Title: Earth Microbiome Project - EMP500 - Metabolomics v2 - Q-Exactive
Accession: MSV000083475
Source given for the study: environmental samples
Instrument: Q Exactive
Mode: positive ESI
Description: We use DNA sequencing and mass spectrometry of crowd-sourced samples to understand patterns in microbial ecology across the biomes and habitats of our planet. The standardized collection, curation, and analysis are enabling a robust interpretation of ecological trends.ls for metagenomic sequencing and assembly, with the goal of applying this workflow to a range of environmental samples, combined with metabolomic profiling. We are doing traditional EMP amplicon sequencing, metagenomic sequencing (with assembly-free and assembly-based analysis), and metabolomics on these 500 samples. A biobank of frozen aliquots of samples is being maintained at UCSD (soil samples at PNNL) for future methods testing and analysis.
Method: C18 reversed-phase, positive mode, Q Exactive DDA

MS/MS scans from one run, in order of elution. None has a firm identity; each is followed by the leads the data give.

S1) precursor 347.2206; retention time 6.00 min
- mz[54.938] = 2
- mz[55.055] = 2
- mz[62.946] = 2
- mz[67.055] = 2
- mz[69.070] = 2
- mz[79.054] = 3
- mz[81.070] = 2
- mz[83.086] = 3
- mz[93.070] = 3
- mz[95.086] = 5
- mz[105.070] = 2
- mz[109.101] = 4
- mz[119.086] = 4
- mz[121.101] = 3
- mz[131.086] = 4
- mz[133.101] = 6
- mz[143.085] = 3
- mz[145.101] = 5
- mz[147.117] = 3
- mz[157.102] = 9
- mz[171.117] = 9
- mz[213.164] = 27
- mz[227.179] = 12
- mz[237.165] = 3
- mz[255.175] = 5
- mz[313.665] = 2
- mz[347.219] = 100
By mass alone: 171.117 C13H15+, 157.102 C12H13+, 147.117 C11H15+, 145.101 C11H13+, 143.085 C11H11+, 131.086 C10H11+, 119.086 C9H11+, 109.101 C8H13+, 105.070 C8H9+, 95.086 C7H11+, 93.070 C7H9+, 83.086 C6H11+, 81.070 C6H9+, 79.054 C6H7+, 69.070 C5H9+.

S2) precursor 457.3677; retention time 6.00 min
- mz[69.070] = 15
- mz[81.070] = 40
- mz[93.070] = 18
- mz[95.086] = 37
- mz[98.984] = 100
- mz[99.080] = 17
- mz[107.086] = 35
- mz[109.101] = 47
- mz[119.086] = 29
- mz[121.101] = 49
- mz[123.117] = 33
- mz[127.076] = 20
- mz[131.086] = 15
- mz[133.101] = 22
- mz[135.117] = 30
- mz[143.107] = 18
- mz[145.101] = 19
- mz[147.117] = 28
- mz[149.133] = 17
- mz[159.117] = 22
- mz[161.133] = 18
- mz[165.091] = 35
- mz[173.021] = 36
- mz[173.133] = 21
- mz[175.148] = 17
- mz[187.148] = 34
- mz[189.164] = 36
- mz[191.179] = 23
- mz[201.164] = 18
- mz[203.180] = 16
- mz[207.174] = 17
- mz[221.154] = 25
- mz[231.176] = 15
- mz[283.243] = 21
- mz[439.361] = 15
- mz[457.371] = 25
Likely formula C30H48O3 ([M+H]+, ion C30H49O3+). Likely class: Prenol lipids.
Fragment ions: 457.371 C30H49O3+ precursor; 283.243 C21H31+; 221.154 C14H21O2+; 207.174 C14H23O+; 203.180 C15H23+; 201.164 C15H21+; 191.179 C14H23+; 189.164 C14H21+; 187.148 C14H19+; 175.148 C13H19+; 173.133 C13H17+; 165.091 C10H13O2+; 161.133 C12H17+; 159.117 C12H15+; 149.133 C11H17+; 147.117 C11H15+; 145.101 C11H13+; 143.107 C8H15O2+; 131.086 C10H11+; 127.076 C7H11O2+; 123.117 C9H15+; 119.086 C9H11+; 109.101 C8H13+; 107.086 C8H11+; 99.080 C6H11O+; 95.086 C7H11+; 93.070 C7H9+; 81.070 C6H9+; 69.070 C5H9+
Structure candidates for C30H48O3 [M+H]+, most likely first: Betulinic Acid, C=C(C)C1CCC2(C(=O)O)CCC3(C)C(CCC4C5(C)CCC(O)C(C)(C)C5CCC43C)C12, p=0.48; Oleanolic acid, CC1(C)CCC2(C(=O)O)CCC3(C)C(=CCC4C5(C)CCC(O)C(C)(C)C5CCC43C)C2C1, p=0.05; Katonic acid, CC1(C(=O)O)CCC2(C)CCC3(C)C(=CCC4C5(C)CCC(O)C(C)(C)C5CCC43C)C2C1, p=0.04; CC1(C)OC(=O)C23CCC1C2C1CCC2C4(C)CCC(O)C(C)(C)C4CCC2(C)C1(C)CC3, p=0.03; none of these, p=0.40

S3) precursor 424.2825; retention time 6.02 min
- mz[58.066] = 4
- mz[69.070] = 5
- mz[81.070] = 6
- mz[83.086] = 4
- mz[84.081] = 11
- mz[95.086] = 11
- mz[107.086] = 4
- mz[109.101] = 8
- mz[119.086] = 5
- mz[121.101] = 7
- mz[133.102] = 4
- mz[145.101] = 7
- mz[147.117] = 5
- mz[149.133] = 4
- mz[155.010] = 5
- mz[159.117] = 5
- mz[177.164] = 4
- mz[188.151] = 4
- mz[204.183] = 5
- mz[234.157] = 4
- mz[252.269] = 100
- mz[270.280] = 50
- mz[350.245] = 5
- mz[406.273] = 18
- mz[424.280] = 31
A weak lead: LPE O-15:1, C20H42NO6P, [M+H]+.
Fragment ions: 424.280 C20H43NO6P+ precursor; 406.273 C20H41NO5P+; 350.245 C17H37NO4P+; 270.280 C17H36NO+; 252.269 C17H34N+; 177.164 C13H21+; 159.117 C12H15+; 155.010 C3H8O5P+; 149.133 C11H17+; 147.117 C11H15+; 145.101 C11H13+; 119.086 C9H11+; 109.101 C8H13+; 107.086 C8H11+; 95.086 C7H11+; 84.081 C5H10N+; 83.086 C6H11+; 81.070 C6H9+; 69.070 C5H9+; 58.066 C3H8N+

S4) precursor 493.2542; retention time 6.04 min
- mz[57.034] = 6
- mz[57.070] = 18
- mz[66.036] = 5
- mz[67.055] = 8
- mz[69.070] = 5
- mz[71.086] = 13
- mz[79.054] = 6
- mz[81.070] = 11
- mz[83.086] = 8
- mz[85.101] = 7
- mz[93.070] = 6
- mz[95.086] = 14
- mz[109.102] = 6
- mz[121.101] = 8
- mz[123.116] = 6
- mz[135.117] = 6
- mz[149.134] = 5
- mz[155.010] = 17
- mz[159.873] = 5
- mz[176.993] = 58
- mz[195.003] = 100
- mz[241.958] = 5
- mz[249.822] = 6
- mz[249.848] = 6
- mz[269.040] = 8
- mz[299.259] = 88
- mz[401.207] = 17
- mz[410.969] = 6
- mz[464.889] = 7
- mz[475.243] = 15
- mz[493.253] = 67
Likely the lipid LPG 15:0 (C21H43O9P, [M+Na]+).
Fragment ions: 493.253 C21H43NaO9P+ precursor; 475.243 C21H41NaO8P+; 401.207 C18H35NaO6P+; 299.259 C18H35O3+; 269.040 C6H15NaO8P+; 195.003 C3H9NaO6P+; 176.993 C3H7NaO5P+; 123.116 C9H15+; 109.102 C8H13+; 95.086 C7H11+; 93.070 C7H9+; 85.101 C6H13+; 83.086 C6H11+; 81.070 C6H9+; 79.054 C6H7+; 71.086 C5H11+; 69.070 C5H9+; 67.055 C5H7+; 57.070 C4H9+; 57.034 C3H5O+

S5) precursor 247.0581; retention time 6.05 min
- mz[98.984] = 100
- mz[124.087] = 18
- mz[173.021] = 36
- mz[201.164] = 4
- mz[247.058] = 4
Tentatively glycero-3-phospho-(1'-glycerol), O=P(O)(OCC(O)CO)OCC(O)CO (C6H15O8P, [M+H]+).
Fragment ions: 247.058 C6H16O8P+ precursor; 173.021 C3H10O6P+; 98.984 H4O4P+
Structure candidates for C6H15O8P [M+H]+, most likely first: glycero-3-phospho-(1'-glycerol), O=P(O)(OCC(O)CO)OCC(O)CO, p=0.70; O=P(O)(OCC(O)CO)OC(CO)CO, p=0.04; none of these, p=0.26

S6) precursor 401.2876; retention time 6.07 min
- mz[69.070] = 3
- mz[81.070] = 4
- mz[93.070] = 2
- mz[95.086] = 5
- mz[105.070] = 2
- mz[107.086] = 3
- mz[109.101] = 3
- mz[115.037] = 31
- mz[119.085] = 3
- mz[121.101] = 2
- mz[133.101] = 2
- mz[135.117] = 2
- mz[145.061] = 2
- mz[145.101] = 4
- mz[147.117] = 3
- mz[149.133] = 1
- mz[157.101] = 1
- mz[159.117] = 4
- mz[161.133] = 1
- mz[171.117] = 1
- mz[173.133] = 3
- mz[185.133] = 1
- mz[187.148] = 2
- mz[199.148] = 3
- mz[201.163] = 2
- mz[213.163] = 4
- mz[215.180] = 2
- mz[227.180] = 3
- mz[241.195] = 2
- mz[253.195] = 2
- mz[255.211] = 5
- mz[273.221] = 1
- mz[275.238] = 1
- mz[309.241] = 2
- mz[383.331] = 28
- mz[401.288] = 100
Likely formula C20H42O6 ([M+Na]+, ion C20H42NaO6+). This scan alone may not settle the call.
Fragment ions: 401.288 C20H42NaO6+ precursor; 309.241 C17H34NaO3+; 275.238 C19H31O+; 273.221 C19H29O+; 215.180 C16H23+; 213.163 C16H21+; 201.163 C15H21+; 199.148 C15H19+; 187.148 C14H19+; 185.133 C14H17+; 173.133 C13H17+; 171.117 C13H15+; 161.133 C12H17+; 159.117 C12H15+; 157.101 C12H13+; 149.133 C11H17+; 147.117 C11H15+; 145.101 C11H13+; 119.085 C9H11+; 115.037 C3H8NaO3+; 109.101 C8H13+; 107.086 C8H11+; 105.070 C8H9+; 95.086 C7H11+; 93.070 C7H9+; 81.070 C6H9+; 69.070 C5H9+

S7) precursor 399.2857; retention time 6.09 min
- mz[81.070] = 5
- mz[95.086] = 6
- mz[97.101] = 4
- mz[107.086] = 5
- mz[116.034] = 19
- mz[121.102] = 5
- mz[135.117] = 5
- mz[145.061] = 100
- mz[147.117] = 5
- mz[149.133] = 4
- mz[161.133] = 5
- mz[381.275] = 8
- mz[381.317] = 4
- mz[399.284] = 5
Best ion formula, uncertain: C24H40NaO3+. This scan alone may not settle the call. Much of the strong signal is not assigned to this ion.

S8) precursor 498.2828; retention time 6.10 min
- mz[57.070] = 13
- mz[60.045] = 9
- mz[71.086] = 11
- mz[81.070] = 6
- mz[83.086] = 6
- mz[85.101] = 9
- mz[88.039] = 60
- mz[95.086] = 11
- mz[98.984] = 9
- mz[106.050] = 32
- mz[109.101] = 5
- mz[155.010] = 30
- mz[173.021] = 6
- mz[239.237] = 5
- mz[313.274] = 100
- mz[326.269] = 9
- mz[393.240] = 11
A weak lead: LPS 16:0, C22H44NO9P, [M+H]+.
Fragment ions: 393.240 C19H38O6P+; 326.269 C19H36NO3+; 313.274 C19H37O3+; 239.237 C16H31O+; 173.021 C3H10O6P+; 155.010 C3H8O5P+; 109.101 C8H13+; 106.050 C3H8NO3+; 98.984 H4O4P+; 95.086 C7H11+; 88.039 C3H6NO2+; 85.101 C6H13+; 83.086 C6H11+; 81.070 C6H9+; 71.086 C5H11+; 60.045 C2H6NO+; 57.070 C4H9+

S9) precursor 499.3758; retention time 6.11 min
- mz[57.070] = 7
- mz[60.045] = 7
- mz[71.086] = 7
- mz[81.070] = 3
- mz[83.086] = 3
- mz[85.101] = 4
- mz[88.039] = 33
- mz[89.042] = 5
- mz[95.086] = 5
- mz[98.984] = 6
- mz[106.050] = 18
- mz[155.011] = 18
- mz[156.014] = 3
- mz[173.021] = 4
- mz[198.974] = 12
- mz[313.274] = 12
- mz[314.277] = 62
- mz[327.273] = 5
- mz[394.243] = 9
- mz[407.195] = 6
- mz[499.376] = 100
By mass alone: 106.050 C3H8NO3+, 95.086 C7H11+, 88.039 C3H6NO2+, 85.101 C6H13+, 71.086 C5H11+, 60.045 C2H6NO+, 57.070 C4H9+.

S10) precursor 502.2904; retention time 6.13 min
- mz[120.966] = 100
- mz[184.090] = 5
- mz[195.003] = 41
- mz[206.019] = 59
Likely formula C23H46NO7P ([M+Na]+, ion C23H46NNaO7P+). Much of the strong signal is not assigned to this ion.

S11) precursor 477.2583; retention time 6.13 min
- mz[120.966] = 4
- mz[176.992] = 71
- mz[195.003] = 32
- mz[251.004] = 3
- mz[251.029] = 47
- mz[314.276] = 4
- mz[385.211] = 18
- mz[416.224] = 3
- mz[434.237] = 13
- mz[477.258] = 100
A weak lead: LPG O-15:1, C21H43O8P, [M+Na]+.
Fragment ions: 477.258 C21H43NaO8P+ precursor; 385.211 C18H35NaO5P+; 251.029 C6H13NaO7P+; 195.003 C3H9NaO6P+; 176.992 C3H7NaO5P+

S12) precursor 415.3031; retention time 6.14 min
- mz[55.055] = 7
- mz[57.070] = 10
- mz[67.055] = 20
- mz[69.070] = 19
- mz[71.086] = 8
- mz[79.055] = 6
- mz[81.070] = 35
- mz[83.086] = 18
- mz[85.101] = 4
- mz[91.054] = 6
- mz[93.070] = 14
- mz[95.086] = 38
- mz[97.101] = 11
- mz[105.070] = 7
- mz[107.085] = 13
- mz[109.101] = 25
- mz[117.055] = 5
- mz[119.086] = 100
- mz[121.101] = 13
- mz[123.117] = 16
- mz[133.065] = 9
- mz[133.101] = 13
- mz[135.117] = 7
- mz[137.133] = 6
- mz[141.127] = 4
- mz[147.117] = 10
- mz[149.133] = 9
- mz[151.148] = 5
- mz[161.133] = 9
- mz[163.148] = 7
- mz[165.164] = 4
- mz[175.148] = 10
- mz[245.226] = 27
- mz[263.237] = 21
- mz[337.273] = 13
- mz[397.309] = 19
By mass alone: 163.148 C12H19+, 161.133 C12H17+, 151.148 C11H19+, 149.133 C11H17+, 147.117 C11H15+, 137.133 C10H17+, 133.065 C9H9O+, 123.117 C9H15+, 119.086 C9H11+, 117.055 C5H9O3+, 109.101 C8H13+, 107.085 C8H11+, 105.070 C8H9+, 97.101 C7H13+, 95.086 C7H11+, 93.070 C7H9+, 91.054 C7H7+, 83.086 C6H11+, 81.070 C6H9+, 79.055 C6H7+, 71.086 C5H11+, 69.070 C5H9+, 67.055 C5H7+, 57.070 C4H9+, 55.055 C4H7+.

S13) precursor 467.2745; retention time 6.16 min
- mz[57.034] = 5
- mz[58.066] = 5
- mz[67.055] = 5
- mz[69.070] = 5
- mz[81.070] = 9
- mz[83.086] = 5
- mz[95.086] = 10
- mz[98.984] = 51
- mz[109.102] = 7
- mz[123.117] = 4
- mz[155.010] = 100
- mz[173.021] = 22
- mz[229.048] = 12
By mass alone: 109.102 C8H13+, 95.086 C7H11+, 81.070 C6H9+, 69.070 C5H9+.

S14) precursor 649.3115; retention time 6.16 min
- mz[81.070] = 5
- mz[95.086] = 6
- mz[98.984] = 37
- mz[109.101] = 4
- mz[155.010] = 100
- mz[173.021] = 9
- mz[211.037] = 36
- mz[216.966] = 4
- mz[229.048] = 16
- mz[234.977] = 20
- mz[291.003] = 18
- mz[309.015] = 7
Best ion formula, uncertain: C27H55O13P2+. Likely class: Glycerophospholipids.
Fragment ions: 291.003 C6H13O9P2+; 234.977 C3H9O8P2+; 229.048 C6H14O7P+; 216.966 C3H7O7P2+; 211.037 C6H12O6P+; 173.021 C3H10O6P+; 155.010 C3H8O5P+; 109.101 C8H13+; 98.984 H4O4P+; 95.086 C7H11+; 81.070 C6H9+

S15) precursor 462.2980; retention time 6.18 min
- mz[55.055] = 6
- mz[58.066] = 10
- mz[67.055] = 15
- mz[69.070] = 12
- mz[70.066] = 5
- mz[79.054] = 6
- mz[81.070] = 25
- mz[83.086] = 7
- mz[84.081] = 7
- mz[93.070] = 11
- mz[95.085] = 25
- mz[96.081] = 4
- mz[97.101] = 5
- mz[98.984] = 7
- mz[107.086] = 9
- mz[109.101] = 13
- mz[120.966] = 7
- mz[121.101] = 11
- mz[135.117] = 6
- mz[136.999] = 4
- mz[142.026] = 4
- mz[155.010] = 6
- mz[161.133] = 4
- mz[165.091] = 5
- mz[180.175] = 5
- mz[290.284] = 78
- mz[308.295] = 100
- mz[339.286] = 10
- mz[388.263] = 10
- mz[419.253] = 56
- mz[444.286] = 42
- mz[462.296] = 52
Best ion formula, uncertain: C23H45NO6P+. Likely class: Glycerophospholipids.
Fragment ions: 462.296 C23H45NO6P+ precursor; 308.295 C20H38NO+; 290.284 C20H36N+; 180.175 C12H22N+; 165.091 C10H13O2+; 161.133 C12H17+; 155.010 C3H8O5P+; 142.026 C2H9NO4P+; 136.999 C3H6O4P+; 109.101 C8H13+; 107.086 C8H11+; 98.984 H4O4P+; 97.101 C7H13+; 96.081 C6H10N+; 95.085 C7H11+; 93.070 C7H9+; 84.081 C5H10N+; 83.086 C6H11+; 81.070 C6H9+; 79.054 C6H7+; 70.066 C4H8N+; 69.070 C5H9+; 67.055 C5H7+; 58.066 C3H8N+; 55.055 C4H7+
